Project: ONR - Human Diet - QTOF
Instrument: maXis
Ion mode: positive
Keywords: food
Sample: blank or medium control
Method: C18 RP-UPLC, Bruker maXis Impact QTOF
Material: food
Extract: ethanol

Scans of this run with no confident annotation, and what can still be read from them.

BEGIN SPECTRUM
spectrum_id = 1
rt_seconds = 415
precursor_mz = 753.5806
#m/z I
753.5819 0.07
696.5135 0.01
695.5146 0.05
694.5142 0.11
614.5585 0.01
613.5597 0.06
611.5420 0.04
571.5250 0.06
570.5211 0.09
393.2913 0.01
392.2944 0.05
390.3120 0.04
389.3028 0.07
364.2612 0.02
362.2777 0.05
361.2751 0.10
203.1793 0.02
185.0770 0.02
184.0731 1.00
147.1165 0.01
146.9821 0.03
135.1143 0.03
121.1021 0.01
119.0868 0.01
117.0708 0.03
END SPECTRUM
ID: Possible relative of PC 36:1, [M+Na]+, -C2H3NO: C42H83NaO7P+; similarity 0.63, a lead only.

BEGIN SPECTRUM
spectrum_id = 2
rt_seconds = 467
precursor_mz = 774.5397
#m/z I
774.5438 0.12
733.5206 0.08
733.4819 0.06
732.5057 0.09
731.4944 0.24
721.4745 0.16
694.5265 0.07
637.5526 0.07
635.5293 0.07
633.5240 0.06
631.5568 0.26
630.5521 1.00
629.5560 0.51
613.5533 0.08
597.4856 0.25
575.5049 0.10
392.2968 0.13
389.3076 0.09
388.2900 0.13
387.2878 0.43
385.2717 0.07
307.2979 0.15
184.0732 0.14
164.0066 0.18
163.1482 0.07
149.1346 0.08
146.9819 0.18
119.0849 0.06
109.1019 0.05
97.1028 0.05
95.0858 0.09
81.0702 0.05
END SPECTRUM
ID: Unassigned.

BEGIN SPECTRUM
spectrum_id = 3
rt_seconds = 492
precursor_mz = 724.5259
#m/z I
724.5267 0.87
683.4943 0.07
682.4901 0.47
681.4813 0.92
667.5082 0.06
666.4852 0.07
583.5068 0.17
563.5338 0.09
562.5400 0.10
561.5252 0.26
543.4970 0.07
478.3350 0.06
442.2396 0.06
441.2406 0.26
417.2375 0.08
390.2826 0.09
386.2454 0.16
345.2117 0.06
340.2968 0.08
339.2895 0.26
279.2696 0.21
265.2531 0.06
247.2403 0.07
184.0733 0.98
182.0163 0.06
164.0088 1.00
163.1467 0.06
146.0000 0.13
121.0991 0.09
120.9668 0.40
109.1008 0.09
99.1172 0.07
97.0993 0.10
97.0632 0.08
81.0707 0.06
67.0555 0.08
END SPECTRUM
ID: Tentative composition C41H75NO7P+. A better scan would help confirm this.

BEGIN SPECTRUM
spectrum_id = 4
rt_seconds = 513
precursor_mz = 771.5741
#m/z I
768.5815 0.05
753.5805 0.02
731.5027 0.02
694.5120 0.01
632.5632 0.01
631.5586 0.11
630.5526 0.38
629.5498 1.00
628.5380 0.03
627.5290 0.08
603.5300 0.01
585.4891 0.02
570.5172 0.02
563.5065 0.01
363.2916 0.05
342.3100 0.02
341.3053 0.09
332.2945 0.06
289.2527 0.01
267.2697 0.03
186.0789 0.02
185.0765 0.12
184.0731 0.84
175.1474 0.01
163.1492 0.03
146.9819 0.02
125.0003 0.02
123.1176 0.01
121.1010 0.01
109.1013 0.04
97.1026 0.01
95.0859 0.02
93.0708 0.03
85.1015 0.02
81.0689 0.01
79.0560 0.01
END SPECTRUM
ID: Tentative composition C43H81NO8P+. The selected precursor is its M+1 isotope peak. Confidence 0.77.

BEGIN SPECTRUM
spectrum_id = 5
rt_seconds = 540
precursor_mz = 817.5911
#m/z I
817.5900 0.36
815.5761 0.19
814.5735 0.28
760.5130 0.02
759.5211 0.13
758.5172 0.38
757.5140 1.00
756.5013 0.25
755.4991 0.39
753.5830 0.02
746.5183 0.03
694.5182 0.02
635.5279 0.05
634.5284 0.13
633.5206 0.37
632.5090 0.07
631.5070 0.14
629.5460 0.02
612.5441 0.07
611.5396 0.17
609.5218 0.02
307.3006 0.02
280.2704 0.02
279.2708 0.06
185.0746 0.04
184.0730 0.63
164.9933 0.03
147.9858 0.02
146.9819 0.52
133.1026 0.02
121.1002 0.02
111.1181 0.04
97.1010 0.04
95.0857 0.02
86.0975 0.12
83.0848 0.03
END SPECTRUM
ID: Likely the lipid PC O-38:5 (C46H84NO7P, [M+Na]+). The selected precursor is its M+1 isotope peak. Confidence 0.77.

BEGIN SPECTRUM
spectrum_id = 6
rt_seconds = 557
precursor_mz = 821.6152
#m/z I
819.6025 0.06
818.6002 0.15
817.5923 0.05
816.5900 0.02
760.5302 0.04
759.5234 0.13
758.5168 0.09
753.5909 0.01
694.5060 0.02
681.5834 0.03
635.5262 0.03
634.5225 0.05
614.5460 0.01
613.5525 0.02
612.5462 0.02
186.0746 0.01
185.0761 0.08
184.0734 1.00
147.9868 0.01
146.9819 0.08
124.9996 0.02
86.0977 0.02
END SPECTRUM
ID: Tentative composition C47H86N2O7P+. This ion alone may not settle the call. Confidence 0.69.

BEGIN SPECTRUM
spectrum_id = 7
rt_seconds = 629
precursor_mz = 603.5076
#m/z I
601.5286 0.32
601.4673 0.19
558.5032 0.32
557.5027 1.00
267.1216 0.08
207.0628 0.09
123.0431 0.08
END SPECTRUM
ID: Reads as inorganic or metal-containing ion. Confidence 0.65.
